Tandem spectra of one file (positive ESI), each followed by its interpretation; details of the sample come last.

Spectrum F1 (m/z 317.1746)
299.201; 999
317.175; 509 precursor
133.102; 310 C10H13+ (C9H12O4 lost)
119.086; 301 C9H11+ (C10H14O4 lost)
107.086; 269 C8H11+
299.165; 260 C19H23O3+ (H2O lost)
159.117; 237 C12H15+ (C7H10O4 lost)
253.195; 228
109.101; 223 C8H13+
271.204; 220
183.117; 214 C14H15+ (C5H10O4 lost)
145.101; 213 C11H13+ (C8H12O4 lost)
171.117; 211 C13H15+ (C6H10O4 lost)
243.137; 208
157.101; 208 C12H13+ (C7H12O4 lost)
175.112; 208 C12H15O+ (C7H10O3 lost)
173.133; 201 C13H17+ (C6H8O4 lost)
147.117; 193 C11H15+ (C8H10O4 lost)
257.154; 193 C17H21O2+ (C2H4O2 lost)
197.132; 187 C15H17+ (C4H8O4 lost)
271.170; 185 C18H23O2+ (CH2O2 lost)
121.101; 183 C9H13+ (C10H12O4 lost)
105.070; 181 C8H9+
185.132; 179
211.148; 170
95.086; 169 C7H11+
201.127; 168 C14H17O+ (C5H8O3 lost)
281.191; 161
161.096; 156 C11H13O+ (C8H12O3 lost)
285.149; 156 C18H21O3+ (CH4O lost)
229.123; 154 C15H17O2+ (C4H8O2 lost)
169.101; 152 C13H13+ (C6H12O4 lost)
187.112; 149 C13H15O+ (C6H10O3 lost)
225.127; 145 C16H17O+ (C3H8O3 lost)
215.143; 137 C15H19O+ (C4H6O3 lost)
135.117; 137 C10H15+ (C9H10O4 lost)
Assignment: Ion formula C19H25O4+; adduct and structure open. It comes off at 586 s.

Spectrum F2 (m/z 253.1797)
197.117; 999 C11H17O3+ (C4H8 lost)
141.055; 439 C7H9O3+ (C8H16 lost)
167.107; 344 C10H15O2+ (C5H10O lost)
211.133; 279 C12H19O3+ (C3H6 lost)
151.075; 242 C9H11O2+ (C6H14O lost)
111.081; 234 C7H11O+ (C8H14O2 lost)
169.086; 227 C9H13O3+ (C6H12 lost)
179.107; 178 C11H15O2+ (C4H10O lost)
253.180; 172 precursor
95.086; 138 C7H11+ (C8H14O3 lost)
207.138; 135 C13H19O2+ (C2H6O lost)
193.123; 117 C12H17O2+ (C3H8O lost)
97.065; 113 C6H9O+ (C9H16O2 lost)
179.143; 110 C12H19O+ (C3H6O2 lost)
123.044; 110 C7H7O2+ (C8H18O lost)
123.081; 109 C8H11O+ (C7H14O2 lost)
197.081; 107
137.060; 98 C8H9O2+ (C7H16O lost)
109.102; 85 C8H13+ (C7H12O3 lost)
139.075; 85 C8H11O2+ (C7H14O lost)
81.070; 80 C6H9+ (C9H16O3 lost)
225.148; 80
137.133; 77 C10H17+ (C5H8O3 lost)
107.086; 74 C8H11+ (C7H14O3 lost)
109.065; 73 C7H9O+ (C8H16O2 lost)
121.102; 72 C9H13+ (C6H12O3 lost)
141.091; 72 C8H13O2+ (C7H12O lost)
133.101; 71 C10H13+ (C5H12O3 lost)
137.096; 69 C9H13O+ (C6H12O2 lost)
197.153; 64
119.086; 63 C9H11+ (C6H14O3 lost)
97.029; 62 C5H5O2+ (C10H20O lost)
165.127; 58 C11H17O+ (C4H8O2 lost)
95.049; 57 C6H7O+ (C9H18O2 lost)
93.070; 56 C7H9+ (C8H16O3 lost)
221.151; 56
Assignment: Likely formula C15H24O3 ([M+H]+, ion C15H25O3+). It comes off at 595 s.

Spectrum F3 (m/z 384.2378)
317.175; 999
335.185; 722 C19H27O5+ (CH7NO lost)
237.112; 667 C13H17O4+ (C7H17NO2 lost)
151.112; 457 C10H15O+
299.164; 413
167.070; 372 C9H11O3+
179.107; 286 C11H15O2+
177.091; 265 C11H13O2+
139.075; 236 C8H11O2+
289.180; 208 C18H25O3+ (C2H9NO3 lost)
195.102; 204 C11H15O3+ (C9H19NO3 lost)
271.169; 161
137.060; 156 C8H9O2+
275.164; 150 C17H23O3+ (C3H11NO3 lost)
123.117; 144 C9H15+
257.154; 143 C17H21O2+ (C3H13NO4 lost)
109.101; 140 C8H13+
133.101; 139 C10H13+
349.205; 128
307.191; 123 C18H27O4+ (C2H7NO2 lost)
81.071; 118 C6H9+
109.065; 114 C7H9O+
367.214; 113
179.071; 105 C10H11O3+
161.096; 102 C11H13O+
165.055; 102 C9H9O3+
95.086; 94 C7H11+
107.086; 94 C8H11+
247.169; 94 C16H23O2+ (C4H11NO4 lost)
243.174; 93 C17H23O+ (C3H11NO5 lost)
219.101; 86
321.206; 84
156.138; 77 C9H18NO+
93.070; 76 C7H9+
119.086; 71 C9H11+
151.076; 70 C9H11O2+
Assignment: Likely formula C20H30O6 ([M+NH4]+, ion C20H34NO6+). It comes off at 589 s.

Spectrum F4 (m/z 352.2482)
317.211; 999
335.222; 777 C20H31O4+ (NH3 lost)
335.185; 284
215.143; 203
285.186; 201 C19H25O2+ (CH9NO2 lost)
289.217; 182 C19H29O2+ (CH5NO2 lost)
299.201; 177 C20H27O2+ (2 H2O + NH3 lost)
135.080; 159 C9H11O+
257.155; 150 C17H21O2+ (C3H13NO2 lost)
81.071; 143 C6H9+
317.175; 140
121.102; 140 C9H13+
303.159; 138
285.149; 136
303.196; 130 C19H27O3+ (CH7NO lost)
147.117; 127 C11H15+
107.086; 126 C8H11+
133.101; 124 C10H13+
243.138; 123
119.086; 118 C9H11+
161.133; 114 C12H17+ (C8H17NO4 lost)
95.050; 107 C6H7O+
243.175; 102 C17H23O+ (C3H11NO3 lost)
95.086; 99 C7H11+
109.102; 98 C8H13+
173.133; 97 C13H17+ (C7H17NO4 lost)
275.164; 90
275.201; 90 C18H27O2+ (C2H7NO2 lost)
334.245; 89
289.181; 89 C18H25O3+ (C2H9NO lost)
187.149; 87 C14H19+ (C6H15NO4 lost)
159.117; 84 C12H15+ (C8H19NO4 lost)
131.086; 83 C10H11+
299.164; 81
271.171; 80 C18H23O2+ (C2H11NO2 lost)
157.102; 80 C12H13+ (C8H21NO4 lost)
Assignment: Likely formula C20H30O4 ([M+NH4]+, ion C20H34NO4+). It comes off at 590 s.

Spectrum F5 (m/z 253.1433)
225.148; 999
197.117; 762 C11H17O3+ (C3H4O lost)
95.086; 676 C7H11+ (C7H10O4 lost)
169.086; 539 C9H13O3+ (C5H8O lost)
167.107; 515 C10H15O2+ (C4H6O2 lost)
137.132; 471 C10H17+ (C4H4O4 lost)
109.102; 470 C8H13+ (C6H8O4 lost)
111.081; 408 C7H11O+ (C7H10O3 lost)
141.055; 393 C7H9O3+ (C7H12O lost)
165.127; 382 C11H17O+ (C3H4O3 lost)
109.065; 374 C7H9O+ (C7H12O3 lost)
81.070; 337 C6H9+ (C8H12O4 lost)
151.076; 296 C9H11O2+ (C5H10O2 lost)
107.086; 272 C8H11+ (C6H10O4 lost)
123.117; 264 C9H15+ (C5H6O4 lost)
123.081; 260 C8H11O+ (C6H10O3 lost)
121.102; 249 C9H13+ (C5H8O4 lost)
211.133; 247 C12H19O3+ (C2H2O lost)
119.086; 230 C9H11+ (C5H10O4 lost)
207.135; 221
235.114; 215
137.096; 208 C9H13O+ (C5H8O3 lost)
179.106; 206 C11H15O2+ (C3H6O2 lost)
93.071; 199 C7H9+ (C7H12O4 lost)
97.065; 185 C6H9O+ (C8H12O3 lost)
133.101; 185 C10H13+ (C4H8O4 lost)
123.044; 165 C7H7O2+ (C7H14O2 lost)
217.195; 165
147.117; 165 C11H15+ (C3H6O4 lost)
151.112; 159 C10H15O+ (C4H6O3 lost)
135.117; 158 C10H15+ (C4H6O4 lost)
127.112; 155 C8H15O+ (C6H6O3 lost)
83.086; 150 C6H11+ (C8H10O4 lost)
161.096; 147 C11H13O+ (C3H8O3 lost)
141.091; 146 C8H13O2+ (C6H8O2 lost)
175.148; 144 C13H19+ (CH2O4 lost)
Assignment: Ion formula C14H21O4+; adduct and structure open. It comes off at 597 s.

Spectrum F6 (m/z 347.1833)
347.184; 999 precursor
329.212; 705
83.050; 426 C5H7O+
145.101; 307 C11H13+
107.086; 266 C8H11+
159.117; 218 C12H15+ (C6H13NaO5 lost)
187.112; 218 C13H15O+ (C5H13NaO4 lost)
157.102; 216 C12H13+ (C6H15NaO5 lost)
273.110; 213 C14H18NaO4+ (C4H10O lost)
291.121; 209 C14H20NaO5+ (C4H8 lost)
121.101; 208 C9H13+
329.174; 204 C18H26NaO4+ (H2O lost)
95.086; 203 C7H11+
315.160; 201
119.086; 197 C9H11+
161.096; 196 C11H13O+ (C7H15NaO4 lost)
81.071; 195 C6H9+
287.164; 193 C18H23O3+ (H5NaO2 lost)
185.132; 187
131.085; 181 C10H11+
93.070; 180 C7H9+
123.081; 168 C8H11O+
105.070; 168 C8H9+
269.155; 164 C18H21O2+ (H7NaO3 lost)
171.117; 163 C13H15+ (C5H13NaO5 lost)
135.081; 163 C9H11O+
147.117; 160 C11H15+
301.180; 160
109.102; 159 C8H13+
213.128; 159 C15H17O+ (C3H11NaO4 lost)
133.102; 158 C10H13+
185.096; 158 C13H13O+ (C5H15NaO4 lost)
163.112; 157 C11H15O+ (C7H13NaO4 lost)
149.096; 156 C10H13O+ (C8H15NaO4 lost)
109.065; 154 C7H9O+
173.097; 153
Assignment: Ion formula probably C18H28NaO5+. A better scan would help confirm this. It comes off at 595 s.

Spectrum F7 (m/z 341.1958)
207.102; 999 C12H15O3+ (C6H14O3 lost)
235.096; 467
267.119; 219
197.153; 137 C12H21O2+ (C6H8O4 lost)
113.024; 90 C5H5O3+
253.105; 83
95.086; 60 C7H11+
85.029; 60 C4H5O2+
119.086; 49 C9H11+
107.086; 48 C8H11+
145.050; 48 C6H9O4+ (C12H20O2 lost)
115.039; 47 C5H7O3+
81.070; 47 C6H9+
93.070; 46 C7H9+
109.102; 45 C8H13+
121.101; 41 C9H13+
165.091; 39
127.076; 39
141.091; 36
323.241; 35
295.169; 34
95.016; 34
281.154; 34
189.091; 33
323.199; 32
97.065; 32
159.117; 31
157.101; 31
111.081; 30
145.101; 29
79.055; 29
135.117; 29
135.081; 29
171.117; 29
249.127; 29
193.086; 29
Assignment: Likely formula C18H28O6 ([M+H]+, ion C18H29O6+). It comes off at 595 s.

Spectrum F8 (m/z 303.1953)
116.053; 999
303.195; 856 precursor
285.185; 465 C19H25O2+ (H2O lost)
88.022; 415
149.060; 290 C9H9O2+ (C10H18O lost)
243.138; 277 C16H19O2+ (C3H8O lost)
157.101; 265 C12H13+ (C7H14O3 lost)
257.190; 265 C18H25O+ (CH2O2 lost)
119.086; 247 C9H11+ (C10H16O3 lost)
159.117; 241 C12H15+ (C7H12O3 lost)
187.112; 229 C13H15O+ (C6H12O2 lost)
285.150; 220
171.117; 217 C13H15+ (C6H12O3 lost)
95.086; 209 C7H11+
109.102; 206 C8H13+ (C11H14O3 lost)
197.133; 201 C15H17+ (C4H10O3 lost)
107.086; 194 C8H11+ (C11H16O3 lost)
201.127; 194 C14H17O+ (C5H10O2 lost)
81.070; 188 C6H9+
257.154; 187 C17H21O2+ (C2H6O lost)
121.102; 186 C9H13+ (C10H14O3 lost)
133.101; 182 C10H13+ (C9H14O3 lost)
225.127; 180
173.096; 175
243.175; 169 C17H23O+ (C2H4O2 lost)
183.117; 166 C14H15+ (C5H12O3 lost)
173.132; 164
93.070; 162 C7H9+
271.133; 158
105.070; 143 C8H9+ (C11H18O3 lost)
229.122; 142
145.101; 141 C11H13+ (C8H14O3 lost)
143.086; 140 C11H11+ (C8H16O3 lost)
239.180; 138 C18H23+ (CH2O2 + H2O lost)
215.143; 134
225.165; 130 C17H21+ (C2H6O3 lost)
Assignment: Ion formula C19H27O3+; adduct and structure open. It comes off at 589 s.

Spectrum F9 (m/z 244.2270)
227.201; 999 C14H27O2+ (NH3 lost)
244.226; 833 precursor
95.086; 521 C7H11+ (C7H19NO2 lost)
109.102; 312 C8H13+ (C6H17NO2 lost)
226.217; 295 C14H28NO+ (H2O lost)
83.086; 244 C6H11+ (C8H19NO2 lost)
198.136; 239
85.102; 207 C6H13+ (C8H17NO2 lost)
226.181; 205
135.117; 169
226.131; 167
81.071; 163 C6H9+ (C8H21NO2 lost)
107.086; 152 C8H11+ (C6H19NO2 lost)
203.159; 144
106.034; 142
122.026; 139
Assignment: Likely formula C14H29NO2 ([M+H]+, ion C14H30NO2+). It comes off at 591 s.
Ranked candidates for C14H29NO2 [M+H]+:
11% N-lauroylethanolamine, CCCCCCCCCCCC(=O)NCCO
89% something else

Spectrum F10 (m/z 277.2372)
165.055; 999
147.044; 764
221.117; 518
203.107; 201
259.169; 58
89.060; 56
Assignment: Ion formula C15H33O4+; adduct and structure open. Much of the strong signal is not assigned to this ion. It comes off at 601 s.

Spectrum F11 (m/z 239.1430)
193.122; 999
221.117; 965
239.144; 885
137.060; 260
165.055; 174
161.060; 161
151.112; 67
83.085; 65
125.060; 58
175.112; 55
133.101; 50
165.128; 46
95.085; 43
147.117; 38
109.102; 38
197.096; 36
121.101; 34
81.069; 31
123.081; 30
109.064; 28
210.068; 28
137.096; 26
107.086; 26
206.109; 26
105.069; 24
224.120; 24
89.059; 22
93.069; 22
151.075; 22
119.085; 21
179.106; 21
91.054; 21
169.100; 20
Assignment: Ion formula probably C17H19O+. A better scan would help confirm this. Much of the strong signal is not assigned to this ion. It comes off at 592 s.

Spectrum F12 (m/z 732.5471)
117.091; 999 C6H13O2+
175.133; 517 C9H19O3+
115.076; 278 C6H11O2+
184.073; 276 C9H12O4+•
233.175; 162 C12H25O4+
95.086; 77 C7H11+
99.081; 76 C6H11O+
599.223; 65
153.093; 64
219.083; 62
137.096; 61 C9H13O+
109.066; 60 C7H9O+
78.045; 57
126.836; 57
162.926; 57
161.095; 57
Assignment: Likely PPG (12), CC(O)COC(C)COC(C)COC(C)COC(C)COC(C)COC(C)COC(C)COC(C)COC(C)COC(C)COC(C)CO (C36H74O13, [M+NH4]+). Class: Organooxygen compounds. It comes off at 592 s.
Ranked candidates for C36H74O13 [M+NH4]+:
85% PPG (12), CC(O)COC(C)COC(C)COC(C)COC(C)COC(C)COC(C)COC(C)COC(C)COC(C)COC(C)COC(C)CO
15% something else

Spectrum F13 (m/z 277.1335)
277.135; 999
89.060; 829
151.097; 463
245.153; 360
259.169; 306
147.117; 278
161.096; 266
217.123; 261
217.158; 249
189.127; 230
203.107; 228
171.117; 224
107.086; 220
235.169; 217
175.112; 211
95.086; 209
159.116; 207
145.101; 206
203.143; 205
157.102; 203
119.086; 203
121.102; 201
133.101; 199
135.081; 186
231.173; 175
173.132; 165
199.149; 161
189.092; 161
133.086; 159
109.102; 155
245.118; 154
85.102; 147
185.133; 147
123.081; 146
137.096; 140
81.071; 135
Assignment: Fragments with one fitting formula: 171.117 C13H15+, 157.102 C12H13+, 147.117 C11H15+, 145.101 C11H13+, 137.096 C9H13O+, 135.081 C9H11O+, 133.101 C10H13+, 133.086 C6H13O3+, 123.081 C8H11O+, 121.102 C9H13+, 119.086 C9H11+, 109.102 C8H13+, 107.086 C8H11+, 95.086 C7H11+, 89.060 C4H9O2+, 85.102 C6H13+. Often a marker: 133.086 (polyethylene glycol unit), 89.060 (polyethylene glycol unit); isomers are possible. It comes off at 598 s.

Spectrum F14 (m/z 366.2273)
349.063; 999
238.989; 963
158.073; 537 C11H10O+•
349.201; 438
331.190; 416 C20H27O4+ (H2O + NH3 lost)
366.223; 351
100.022; 309
317.175; 281 C19H25O4+ (CH7NO lost)
233.117; 250 C14H17O3+ (C6H15NO2 lost)
118.032; 230
303.196; 228 C19H27O3+ (CH5NO2 lost)
119.086; 193 C9H11+
99.045; 191 C5H7O2+
83.086; 188 C6H11+
237.076; 187 C12H13O5+ (C8H19N lost)
257.153; 183
289.179; 181
171.117; 174 C13H15+ (C7H17NO5 lost)
299.164; 165 C19H23O3+ (CH9NO2 lost)
285.185; 158 C19H25O2+ (CH7NO3 lost)
81.071; 157 C6H9+
95.086; 154 C7H11+
271.170; 153 C18H23O2+ (C2H9NO3 lost)
137.096; 151 C9H13O+
133.101; 150 C10H13+
147.081; 149 C10H11O+
107.086; 147 C8H11+
157.065; 144 C11H9O+
89.060; 144
111.081; 141 C7H11O+
145.102; 141 C11H13+
109.102; 137 C8H13+
239.143; 135 C17H19O+ (C3H13NO4 lost)
289.143; 127 C17H21O4+ (C3H11NO lost)
93.070; 123 C7H9+
275.127; 121
Assignment: Likely formula C20H28O5 ([M+NH4]+, ion C20H32NO5+). It comes off at 593 s.

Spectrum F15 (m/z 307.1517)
307.153; 999 precursor
261.147; 570 C14H22NaO3+ (CH2O2 lost)
289.180; 199
121.101; 129 C9H13+ (C6H11NaO5 lost)
229.158; 127
187.112; 115 C13H15O+ (C2H9NaO4 lost)
145.101; 114 C11H13+ (C4H11NaO5 lost)
123.117; 105 C9H15+ (C6H9NaO5 lost)
275.165; 101
289.217; 100
247.169; 99
95.086; 98 C7H11+
159.117; 96 C12H15+ (C3H9NaO5 lost)
261.185; 96
107.086; 94 C8H11+
119.086; 92 C9H11+ (C6H13NaO5 lost)
91.055; 92 C7H7+
271.170; 92
173.133; 89 C13H17+ (C2H7NaO5 lost)
133.101; 85 C10H13+ (C5H11NaO5 lost)
105.070; 84 C8H9+
147.117; 82 C11H15+ (C4H9NaO5 lost)
163.111; 76
229.122; 74 C15H17O2+ (H7NaO3 lost)
109.065; 73 C7H9O+ (C8H15NaO4 lost)
81.071; 73 C6H9+
173.097; 71
243.175; 69
205.122; 66 C13H17O2+ (C2H7NaO3 lost)
123.081; 65 C8H11O+ (C7H13NaO4 lost)
247.134; 65 C15H19O3+ (H5NaO2 lost)
117.070; 64 C9H9+ (C6H15NaO5 lost)
215.107; 62 C14H15O2+ (CH9NaO3 lost)
215.144; 60 C15H19O+ (H5NaO4 lost)
131.086; 60 C10H11+ (C5H13NaO5 lost)
137.096; 60 C9H13O+ (C6H11NaO4 lost)
Assignment: Likely formula C15H24O5 ([M+Na]+, ion C15H24NaO5+). It comes off at 598 s.

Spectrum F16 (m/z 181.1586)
181.159; 999 precursor
111.081; 334 C7H11O+ (C5H10 lost)
125.096; 297 C8H13O+ (C4H8 lost)
139.039; 156
121.101; 150 C9H13+ (C3H8O lost)
97.065; 117 C6H9O+ (C6H12 lost)
107.086; 113 C8H11+ (C4H10O lost)
111.969; 84
93.070; 78 C7H9+ (C5H12O lost)
81.070; 68 C6H9+ (C6H12O lost)
123.080; 63 C8H11O+ (C4H10 lost)
163.148; 63 C12H19+ (H2O lost)
123.117; 60 C9H15+ (C3H6O lost)
95.086; 59 C7H11+ (C5H10O lost)
139.112; 55 C9H15O+ (C3H6 lost)
83.050; 54 C5H7O+ (C7H14 lost)
116.972; 49
135.117; 47 C10H15+ (C2H6O lost)
83.086; 37 C6H11+ (C6H10O lost)
135.081; 34
129.979; 32
79.055; 32 C6H7+ (C6H14O lost)
109.102; 31 C8H13+ (C4H8O lost)
163.112; 30
125.060; 27
137.132; 26 C10H17+ (C2H4O lost)
163.075; 25
95.050; 24 C6H7O+ (C6H14 lost)
139.963; 23
105.070; 22
121.065; 22
153.054; 19
153.127; 17 C10H17O+ (C2H4 lost)
91.055; 17 C7H7+ (C5H14O lost)
111.045; 16
139.076; 16
Assignment: Likely formula C12H20O ([M+H]+, ion C12H21O+). It comes off at 596 s.

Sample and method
Source given for the study: environmental samples
MS platform: Q Exactive
Preparation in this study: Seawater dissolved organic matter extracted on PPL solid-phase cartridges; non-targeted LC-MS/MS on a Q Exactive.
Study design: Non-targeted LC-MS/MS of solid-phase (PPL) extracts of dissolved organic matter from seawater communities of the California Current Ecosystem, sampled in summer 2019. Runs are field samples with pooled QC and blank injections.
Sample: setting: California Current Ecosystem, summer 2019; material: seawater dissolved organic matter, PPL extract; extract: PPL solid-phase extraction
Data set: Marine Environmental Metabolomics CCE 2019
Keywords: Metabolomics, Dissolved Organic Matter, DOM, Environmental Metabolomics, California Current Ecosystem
